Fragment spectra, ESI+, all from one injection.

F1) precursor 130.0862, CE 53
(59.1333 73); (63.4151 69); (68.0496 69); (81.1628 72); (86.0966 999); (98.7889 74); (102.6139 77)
Ion formula C6H12NO2+; adduct and structure open. A better scan would help confirm this. Estimated probability 0.98. Retention time: 1770 s.
Assigned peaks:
  68.0496 C4H6N+ loss of C2H6O2
  86.0966 C5H12N+ loss of CO2

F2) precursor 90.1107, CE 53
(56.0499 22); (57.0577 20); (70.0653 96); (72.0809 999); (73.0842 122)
Ion formula C4H13N2+; adduct and structure open. Likely class: Organonitrogen compounds. What was isolated is the M+1 isotope of that ion. Estimated probability 0.98. The spectrum may be mixed. Retention time: 1309 s.

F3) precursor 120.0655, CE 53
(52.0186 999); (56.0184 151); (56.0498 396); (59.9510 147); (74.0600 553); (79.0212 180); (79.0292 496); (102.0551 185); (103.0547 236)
Tentatively threonine, CC(O)C(N)C(=O)O or a related isomer (C4H9NO3, [M+H]+). Estimated probability 0.54. The spectrum may be mixed. Retention time: 1643 s.
Possible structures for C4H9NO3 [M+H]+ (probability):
  threonine, CC(O)C(N)C(=O)O: 0.30
  O=C(O)CNCCO: 0.10
  Homoserine, NC(CCO)C(=O)O: 0.07
  other: 0.53
Assigned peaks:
  52.0186 C3H2N+ loss of CH8O3
  56.0498 C3H6N+ loss of CH2O2 + H2O
  74.0600 C3H8NO+ loss of CH2O2
  102.0551 C4H8NO2+ loss of H2O

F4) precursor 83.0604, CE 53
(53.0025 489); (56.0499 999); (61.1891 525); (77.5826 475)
C4H7N2+; most likely C4H6N2 as [M+H]+. No structure assigned. Retention time: 1980 s.

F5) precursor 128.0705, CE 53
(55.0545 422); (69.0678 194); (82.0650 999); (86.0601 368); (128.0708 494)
C6H10NO2+; most likely C6H9NO2 as [M+H]+. No structure assigned. Estimated probability 0.73. The spectrum may be mixed. Retention time: 1409 s.
Possible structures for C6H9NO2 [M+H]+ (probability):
  4-Methylene-proline, C=C1CNC(C(=O)O)C1: 0.08
  4-methyl-2-pyrroline-5-carboxylic acid, CC1C=CNC1C(=O)O: 0.07
  2,3,4,5-tetrahydropyridine-2-carboxylic acid, O=C(O)C1CCCC=N1: 0.06
  other: 0.79
Assigned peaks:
  55.0545 C4H7+ loss of C2H3NO2
  82.0650 C5H8N+ loss of CH2O2
  86.0601 C4H8NO+ loss of C2H2O
  128.0708 C6H10NO2+ precursor

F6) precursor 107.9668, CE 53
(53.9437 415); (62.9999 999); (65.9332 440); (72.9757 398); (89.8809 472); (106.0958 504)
Reads as inorganic or metal-containing ion. Estimated probability 0.65. Retention time: 1340 s.

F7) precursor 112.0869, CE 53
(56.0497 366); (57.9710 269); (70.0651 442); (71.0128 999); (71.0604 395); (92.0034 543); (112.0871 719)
Best ion formula, uncertain: C5H10N3+. Retention time: 1962 s.

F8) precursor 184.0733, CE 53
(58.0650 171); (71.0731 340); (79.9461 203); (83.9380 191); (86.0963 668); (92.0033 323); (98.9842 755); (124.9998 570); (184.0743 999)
[M]+ of C5H15NO4P, probably Phosphocholine, C[N+](C)(C)CCOP(=O)([O-])O. Estimated probability 0.90. Retention time: 1476 s.
Possible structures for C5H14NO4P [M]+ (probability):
  Phosphocholine, C[N+](C)(C)CCOP(=O)([O-])O: 0.90
  other: 0.10
Assigned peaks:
  58.0650 C3H8N+ dimethyliminium
  86.0963 C5H12N+ loss of H3PO4
  98.9842 H4O4P+ loss of C5H11N
  124.9998 C2H6O4P+ loss of C3H9N
  184.0743 C5H15NO4P+ precursor

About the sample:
Mass spectrometer: Thermo Q Exactive Orbitrap
Study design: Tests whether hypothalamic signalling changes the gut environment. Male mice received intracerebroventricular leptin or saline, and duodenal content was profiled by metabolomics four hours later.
Sample: run type: pooled QC; treatment group: Quality Control; sample source: Quality Control; chromatography: HILIC; Merck SeQuant ZIC-HILIC (150 x 2.1 mm, 5 µm); material: Duodenum
Study: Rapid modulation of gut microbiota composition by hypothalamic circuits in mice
